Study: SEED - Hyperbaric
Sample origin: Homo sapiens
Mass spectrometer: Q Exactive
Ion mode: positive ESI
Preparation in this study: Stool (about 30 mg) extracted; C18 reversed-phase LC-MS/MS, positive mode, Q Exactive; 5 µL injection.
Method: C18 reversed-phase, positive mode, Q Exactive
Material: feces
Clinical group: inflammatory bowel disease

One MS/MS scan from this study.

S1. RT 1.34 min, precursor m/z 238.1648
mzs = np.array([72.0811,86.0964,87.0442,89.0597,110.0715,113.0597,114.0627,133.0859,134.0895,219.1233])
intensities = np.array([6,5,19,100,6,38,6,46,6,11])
label = ["","","C4H7O2+","C4H9O2+","","C6H9O2+","","C6H13O3+","",""]
ID: C10H24NO5+; most likely C10H20O5 as [M+NH4]+. No structure assigned.
Ranked candidates: 15-Crown-5, C1COCCOCCOCCOCCO1 as [M+NH4]+ (0.41); 2-[2-[2-(2-ethenoxyethoxy)ethoxy]ethoxy]ethanol, C=COCCOCCOCCOCCO as [M+NH4]+ (0.14); 4-[2-[2-(2-hydroxyethoxy)ethoxy]ethoxy]butan-2-one, CC(=O)CCOCCOCCOCCO as [M+NH4]+ (0.05); 2-[2-[2-[2-(2-aminoethoxy)ethoxy]ethoxy]ethoxy]ethanol, NCCOCCOCCOCCOCCO as [M+H]+ (0.03); not listed (0.37)
